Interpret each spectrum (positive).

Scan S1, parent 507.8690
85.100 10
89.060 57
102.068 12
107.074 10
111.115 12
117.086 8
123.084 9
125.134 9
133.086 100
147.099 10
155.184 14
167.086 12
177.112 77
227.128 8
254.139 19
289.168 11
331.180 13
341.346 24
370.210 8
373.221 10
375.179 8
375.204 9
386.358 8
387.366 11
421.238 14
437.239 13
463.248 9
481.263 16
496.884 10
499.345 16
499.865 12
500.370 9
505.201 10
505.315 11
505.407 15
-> Low-mass fragments fit 89.060 C4H9O2+, 85.100 C6H13+. Often a marker: 89.060 (polyethylene glycol unit); isomers are possible. Retention 8.1 min.

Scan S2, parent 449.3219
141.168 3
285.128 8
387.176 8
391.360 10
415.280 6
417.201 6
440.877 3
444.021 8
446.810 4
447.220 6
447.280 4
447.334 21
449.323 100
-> Best ion formula, uncertain: C25H46NaO5+. This ion alone may not settle the call. Retention 8.1 min.

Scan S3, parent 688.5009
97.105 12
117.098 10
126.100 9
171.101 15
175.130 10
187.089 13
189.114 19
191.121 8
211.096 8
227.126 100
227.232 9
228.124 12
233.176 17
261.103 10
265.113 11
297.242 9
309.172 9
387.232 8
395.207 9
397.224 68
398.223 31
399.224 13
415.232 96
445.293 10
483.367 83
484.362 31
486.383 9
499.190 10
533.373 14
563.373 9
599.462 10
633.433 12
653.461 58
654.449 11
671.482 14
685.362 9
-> Ion formula C37H70NO10+; adduct and structure open. Likely class: Glycerolipids. A better scan would help confirm this. Confidence 0.93. Retention 8.1 min.
Assigned peaks: 653.461 C37H65O9+ loss of H2O + NH3; 484.362 C27H50NO6+; 483.367 C28H51O6+; 415.232 C21H35O8+; 297.242 C18H33O3+; 233.176 C12H25O4+; 228.124 C11H18NO4+; 227.126 C12H19O4+; 211.096 C11H15O4+; 189.114 C12H15NO+•; 171.101 C9H15O3+

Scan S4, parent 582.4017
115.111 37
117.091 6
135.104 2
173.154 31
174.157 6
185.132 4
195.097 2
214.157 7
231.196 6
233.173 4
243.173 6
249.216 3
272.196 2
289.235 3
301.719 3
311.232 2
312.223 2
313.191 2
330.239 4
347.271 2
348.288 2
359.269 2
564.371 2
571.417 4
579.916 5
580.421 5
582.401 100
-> Low-mass fragments fit 173.154 C10H21O2+, 117.091 C6H13O2+. Retention 8.3 min.

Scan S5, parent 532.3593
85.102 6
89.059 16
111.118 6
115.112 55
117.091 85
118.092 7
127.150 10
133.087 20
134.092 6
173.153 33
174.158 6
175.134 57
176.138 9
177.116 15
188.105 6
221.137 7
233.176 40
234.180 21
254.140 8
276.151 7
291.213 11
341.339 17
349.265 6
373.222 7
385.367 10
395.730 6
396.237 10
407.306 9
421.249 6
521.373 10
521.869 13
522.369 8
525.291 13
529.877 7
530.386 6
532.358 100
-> Low-mass fragments fit 115.112 C7H15O+, 89.059 C4H9O2+, 85.102 C6H13+. Often a marker: 89.059 (polyethylene glycol unit); isomers are possible. Retention 8.1 min.

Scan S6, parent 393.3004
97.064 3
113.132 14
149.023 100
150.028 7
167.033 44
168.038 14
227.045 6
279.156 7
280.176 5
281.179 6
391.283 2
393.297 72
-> C22H42NaO4+; most likely C22H42O4 as [M+Na]+. No structure assigned. Retention 8.2 min.

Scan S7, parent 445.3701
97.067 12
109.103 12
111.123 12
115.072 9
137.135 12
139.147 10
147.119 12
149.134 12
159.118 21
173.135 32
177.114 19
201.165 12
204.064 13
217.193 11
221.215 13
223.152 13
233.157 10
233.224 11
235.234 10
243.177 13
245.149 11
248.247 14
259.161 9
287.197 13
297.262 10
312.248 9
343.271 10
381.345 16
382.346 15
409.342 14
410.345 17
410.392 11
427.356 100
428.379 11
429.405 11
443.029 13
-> Best ion formula, uncertain: C29H49O3+. A better scan would help confirm this. Much of the strong signal is not assigned to this ion. Retention 8.2 min.

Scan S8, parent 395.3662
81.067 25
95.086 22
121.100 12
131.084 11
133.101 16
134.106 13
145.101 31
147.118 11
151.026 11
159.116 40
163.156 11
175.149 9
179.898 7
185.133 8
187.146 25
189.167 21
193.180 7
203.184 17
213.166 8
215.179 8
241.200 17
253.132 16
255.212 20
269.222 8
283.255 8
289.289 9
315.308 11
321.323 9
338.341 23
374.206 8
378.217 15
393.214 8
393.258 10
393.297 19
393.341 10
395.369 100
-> Ion formula C29H47+; adduct and structure open. A better scan would help confirm this. Retention 8.3 min.

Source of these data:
Organism or sample type: Homo sapiens
Acquired on: maXis
Preparation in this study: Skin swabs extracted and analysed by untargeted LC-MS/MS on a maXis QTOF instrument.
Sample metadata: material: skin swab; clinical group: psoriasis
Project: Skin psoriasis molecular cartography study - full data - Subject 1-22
